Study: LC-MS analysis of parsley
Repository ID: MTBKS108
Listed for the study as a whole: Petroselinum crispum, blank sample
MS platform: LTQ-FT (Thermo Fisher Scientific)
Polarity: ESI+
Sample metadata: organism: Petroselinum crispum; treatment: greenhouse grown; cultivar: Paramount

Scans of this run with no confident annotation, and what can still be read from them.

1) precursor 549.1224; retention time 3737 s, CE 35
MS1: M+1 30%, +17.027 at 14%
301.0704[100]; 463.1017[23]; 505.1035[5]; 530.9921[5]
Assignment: Ion formula probably C25H25O14+.
Possible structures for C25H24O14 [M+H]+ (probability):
23% Chrysoeriol 7-O-(6''-malonyl-glucoside), COc1cc(-c2cc(=O)c3c(O)cc(OC4OC(COC(=O)CC(=O)O)C(O)C(O)C4O)cc3o2)ccc1O
77% not listed

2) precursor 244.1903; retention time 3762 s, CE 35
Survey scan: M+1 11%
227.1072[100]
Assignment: Ion formula probably C13H26NO3+. Some main peaks are unassigned, so the spectrum may be mixed.

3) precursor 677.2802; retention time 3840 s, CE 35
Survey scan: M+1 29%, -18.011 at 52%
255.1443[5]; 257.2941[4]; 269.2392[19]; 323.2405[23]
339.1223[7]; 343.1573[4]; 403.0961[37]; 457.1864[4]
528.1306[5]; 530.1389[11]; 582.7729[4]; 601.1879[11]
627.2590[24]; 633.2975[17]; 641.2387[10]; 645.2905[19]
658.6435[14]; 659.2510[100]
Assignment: Formula: undetermined. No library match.

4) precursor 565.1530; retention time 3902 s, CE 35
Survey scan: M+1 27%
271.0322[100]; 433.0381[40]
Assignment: Candidate ion formulas, none certain: C21H29N2O16+ (score 0.11, explains 78%). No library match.

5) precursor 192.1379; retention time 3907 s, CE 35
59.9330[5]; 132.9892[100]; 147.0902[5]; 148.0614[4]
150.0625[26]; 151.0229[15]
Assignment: Ion formula probably C12H18NO+. Some main peaks are unassigned, so the spectrum may be mixed.

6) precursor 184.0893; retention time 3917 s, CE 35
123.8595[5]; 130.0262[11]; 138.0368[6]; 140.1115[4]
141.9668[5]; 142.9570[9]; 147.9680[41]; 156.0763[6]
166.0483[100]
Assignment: Ion formula probably C6H15O6+. What was isolated is the M+1 isotope of that ion. The spectrum may be mixed.

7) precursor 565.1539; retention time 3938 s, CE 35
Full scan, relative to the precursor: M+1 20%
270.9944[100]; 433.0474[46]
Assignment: Ion formula probably C26H29O14+. This scan alone may not settle the call.
Possible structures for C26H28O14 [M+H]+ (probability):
30% Apiin, O=c1cc(-c2ccc(O)cc2)oc2cc(OC3OC(CO)C(O)C(O)C3OC3OCC(O)(CO)C3O)cc(O)c12
70% not listed

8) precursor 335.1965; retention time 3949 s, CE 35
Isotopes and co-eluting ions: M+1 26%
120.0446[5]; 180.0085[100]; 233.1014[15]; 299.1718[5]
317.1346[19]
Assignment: Candidate ion formulas, none certain: C18H27N2O4+ (score 0.14, explains 33%). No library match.

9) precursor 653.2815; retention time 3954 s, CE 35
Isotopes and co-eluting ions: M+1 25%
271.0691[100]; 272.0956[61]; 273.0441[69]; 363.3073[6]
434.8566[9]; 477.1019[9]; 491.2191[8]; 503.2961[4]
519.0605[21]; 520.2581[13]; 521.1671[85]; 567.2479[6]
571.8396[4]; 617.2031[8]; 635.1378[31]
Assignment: Candidate ion formulas, none certain: C36H40F3N2O6+ (score 0.83, explains 68%). The first would be C36H39F3N2O6 as [M+H]+. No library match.

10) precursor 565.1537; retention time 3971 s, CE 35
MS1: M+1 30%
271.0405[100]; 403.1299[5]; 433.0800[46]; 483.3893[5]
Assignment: Ion formula probably C26H29O14+. This scan alone may not settle the call.

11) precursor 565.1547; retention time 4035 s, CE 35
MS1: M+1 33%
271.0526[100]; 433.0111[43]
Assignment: Ion formula probably C26H29O14+. This scan alone may not settle the call.

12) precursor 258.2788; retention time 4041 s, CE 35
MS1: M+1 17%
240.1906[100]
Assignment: Ion formula probably C16H36NO+. Some main peaks are unassigned, so the spectrum may be mixed.

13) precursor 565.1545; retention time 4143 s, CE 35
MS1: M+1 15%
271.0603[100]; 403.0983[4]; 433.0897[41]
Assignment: Ion formula probably C26H29O14+.
Possible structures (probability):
26% Apiin, O=c1cc(-c2ccc(O)cc2)oc2cc(OC3OC(CO)C(O)C(O)C3OC3OCC(O)(CO)C3O)cc(O)c12 as [M+H]+
5% Pelargonidin 3-lathyroside, OCC1OC(Oc2cc3c(O)cc(O)cc3[o+]c2-c2ccc(O)cc2)C(OC2OCC(O)C(O)C2O)C(O)C1O as [M]+
69% not listed

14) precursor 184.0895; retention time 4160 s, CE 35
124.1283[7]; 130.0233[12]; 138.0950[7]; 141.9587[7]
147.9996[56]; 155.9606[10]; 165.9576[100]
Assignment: Ion formula probably C6H15O6+. What was isolated is the M+1 isotope of that ion. The spectrum may be mixed.

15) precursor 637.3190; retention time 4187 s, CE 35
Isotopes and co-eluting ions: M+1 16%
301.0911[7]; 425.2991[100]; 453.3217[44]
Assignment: Candidate ion formulas, none certain: C28H49N2O14+ (score 0.20, explains 85%). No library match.
